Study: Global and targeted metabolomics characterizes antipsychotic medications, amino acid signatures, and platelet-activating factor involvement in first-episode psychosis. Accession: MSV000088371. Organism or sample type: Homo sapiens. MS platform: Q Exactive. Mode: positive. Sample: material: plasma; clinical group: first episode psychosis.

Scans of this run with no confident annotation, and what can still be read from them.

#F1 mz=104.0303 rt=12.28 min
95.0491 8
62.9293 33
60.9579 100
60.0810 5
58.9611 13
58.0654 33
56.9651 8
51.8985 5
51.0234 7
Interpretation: Unassigned.

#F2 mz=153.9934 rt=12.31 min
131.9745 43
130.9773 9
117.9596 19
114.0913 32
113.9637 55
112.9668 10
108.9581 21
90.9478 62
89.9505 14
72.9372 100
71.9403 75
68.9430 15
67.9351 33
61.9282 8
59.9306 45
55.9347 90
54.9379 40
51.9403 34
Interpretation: Likely inorganic or metal-containing ion.

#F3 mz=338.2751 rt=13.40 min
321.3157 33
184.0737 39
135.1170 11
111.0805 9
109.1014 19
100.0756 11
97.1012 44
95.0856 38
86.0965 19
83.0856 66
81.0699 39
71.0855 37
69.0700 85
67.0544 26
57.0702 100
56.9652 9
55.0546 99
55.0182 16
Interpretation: Small ions: 135.1170 C10H15+, 111.0805 C7H11O+, 109.1014 C8H13+, 100.0756 C5H10NO+, 97.1012 C7H13+, 95.0856 C7H11+, 86.0965 C5H12N+, 83.0856 C6H11+, 81.0699 C6H9+, 71.0855 C5H11+, 69.0700 C5H9+, 67.0544 C5H7+, 57.0702 C4H9+, 55.0546 C4H7+, 55.0182 C3H3O+.

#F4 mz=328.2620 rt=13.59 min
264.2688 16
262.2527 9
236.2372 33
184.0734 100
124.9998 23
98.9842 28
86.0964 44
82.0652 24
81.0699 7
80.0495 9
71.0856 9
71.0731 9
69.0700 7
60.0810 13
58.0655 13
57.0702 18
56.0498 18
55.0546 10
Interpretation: Small ions: 86.0964 C5H12N+, 82.0652 C5H8N+, 81.0699 C6H9+, 80.0495 C5H6N+, 71.0856 C5H11+, 69.0700 C5H9+, 60.0810 C3H10N+, 58.0655 C3H8N+, 57.0702 C4H9+, 56.0498 C3H6N+, 55.0546 C4H7+.

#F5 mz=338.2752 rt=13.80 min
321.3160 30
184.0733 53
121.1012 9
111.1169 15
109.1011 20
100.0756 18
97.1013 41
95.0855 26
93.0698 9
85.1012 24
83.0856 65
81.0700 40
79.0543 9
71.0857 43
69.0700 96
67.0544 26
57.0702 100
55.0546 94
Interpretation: Small ions: 121.1012 C9H13+, 111.1169 C8H15+, 109.1011 C8H13+, 100.0756 C5H10NO+, 97.1013 C7H13+, 95.0855 C7H11+, 93.0698 C7H9+, 85.1012 C6H13+, 83.0856 C6H11+, 81.0700 C6H9+, 79.0543 C6H7+, 71.0857 C5H11+, 69.0700 C5H9+, 67.0544 C5H7+, 57.0702 C4H9+, 55.0546 C4H7+.

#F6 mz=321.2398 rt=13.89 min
321.2403 100 precursor
268.7910 5
184.0738 5
124.0197 5
109.1016 6 C8H13+
95.0856 8 C7H11+
81.0697 23 C6H9+
69.0701 6 C5H9+
67.0544 12 C5H7+
62.0382 4
56.9651 5
55.0546 8 C4H7+
Interpretation: Best ion formula, uncertain: C18H34NaO3+. A better scan would help confirm this.

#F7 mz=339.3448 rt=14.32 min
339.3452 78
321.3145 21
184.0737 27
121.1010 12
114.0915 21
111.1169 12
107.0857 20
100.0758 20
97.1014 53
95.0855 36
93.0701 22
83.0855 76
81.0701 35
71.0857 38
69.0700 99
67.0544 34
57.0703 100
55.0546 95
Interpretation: [M+H]+ of FA 22:1 amide, C22H43NO. The selected precursor is its M+1 isotope peak.

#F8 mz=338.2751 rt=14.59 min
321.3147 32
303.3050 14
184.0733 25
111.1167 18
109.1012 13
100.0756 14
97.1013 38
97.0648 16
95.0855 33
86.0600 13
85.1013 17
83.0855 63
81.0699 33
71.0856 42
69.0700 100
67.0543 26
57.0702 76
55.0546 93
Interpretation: Small ions: 111.1167 C8H15+, 109.1012 C8H13+, 100.0756 C5H10NO+, 97.1013 C7H13+, 97.0648 C6H9O+, 95.0855 C7H11+, 86.0600 C4H8NO+, 85.1013 C6H13+, 83.0855 C6H11+, 81.0699 C6H9+, 71.0856 C5H11+, 69.0700 C5H9+, 67.0543 C5H7+, 57.0702 C4H9+, 55.0546 C4H7+.

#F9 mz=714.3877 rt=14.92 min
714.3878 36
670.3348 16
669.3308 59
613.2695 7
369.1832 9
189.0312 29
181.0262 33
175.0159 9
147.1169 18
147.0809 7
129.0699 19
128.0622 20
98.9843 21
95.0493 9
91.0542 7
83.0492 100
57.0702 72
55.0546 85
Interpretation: Mass differences fit C2H7N to 669.3308. Small ions: 147.1169 C11H15+, 129.0699 C10H9+, 95.0493 C6H7O+, 91.0542 C7H7+, 83.0492 C5H7O+, 57.0702 C4H9+, 55.0546 C4H7+.

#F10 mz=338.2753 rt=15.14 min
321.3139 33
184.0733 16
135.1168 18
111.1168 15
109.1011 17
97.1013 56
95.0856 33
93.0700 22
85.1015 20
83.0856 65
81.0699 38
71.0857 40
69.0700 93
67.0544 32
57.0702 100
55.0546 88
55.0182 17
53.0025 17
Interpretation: Small ions: 135.1168 C10H15+, 111.1168 C8H15+, 109.1011 C8H13+, 97.1013 C7H13+, 95.0856 C7H11+, 93.0700 C7H9+, 85.1015 C6H13+, 83.0856 C6H11+, 81.0699 C6H9+, 71.0857 C5H11+, 69.0700 C5H9+, 67.0544 C5H7+, 57.0702 C4H9+, 55.0546 C4H7+, 55.0182 C3H3O+.

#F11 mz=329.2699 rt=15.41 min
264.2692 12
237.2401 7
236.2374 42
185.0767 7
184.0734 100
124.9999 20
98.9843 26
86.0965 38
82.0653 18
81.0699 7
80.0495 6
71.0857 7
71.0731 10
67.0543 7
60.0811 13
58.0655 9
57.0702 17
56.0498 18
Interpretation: Small ions: 86.0965 C5H12N+, 82.0653 C5H8N+, 81.0699 C6H9+, 80.0495 C5H6N+, 71.0857 C5H11+, 67.0543 C5H7+, 60.0811 C3H10N+, 58.0655 C3H8N+, 57.0702 C4H9+, 56.0498 C3H6N+.

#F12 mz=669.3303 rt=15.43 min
669.3319 61 precursor
613.2673 34 C30H47O9P2+ (C4H8 lost)
557.2053 14 C26H39O9P2+
369.1828 45 C19H30O5P+
313.1201 17 C15H22O5P+
189.0314 18 C7H10O4P+
181.0265 21 C5H10O5P+
174.9724 18
128.0621 25 C10H8+•
119.0856 14 C9H11+
98.9844 22 H4O4P+
95.0490 21 C6H7O+
91.0543 15 C7H7+
83.0491 100 C5H7O+
71.0491 10 C4H7O+
57.0702 61 C4H9+
55.0546 83 C4H7+
53.0390 14 C4H5+
Interpretation: Best ion formula, uncertain: C34H55O9P2+.
Candidates for C34H54O9P2 [M+H]+, with the chance of each: COP(=O)(OCC1(CO)COP(=O)(Oc2ccc(C(C)(C)C)cc2C(C)(C)C)OC1)Oc1ccc(C(C)(C)C)cc1C(C)(C)C (in silico), p=0.17 | not listed, p=0.83
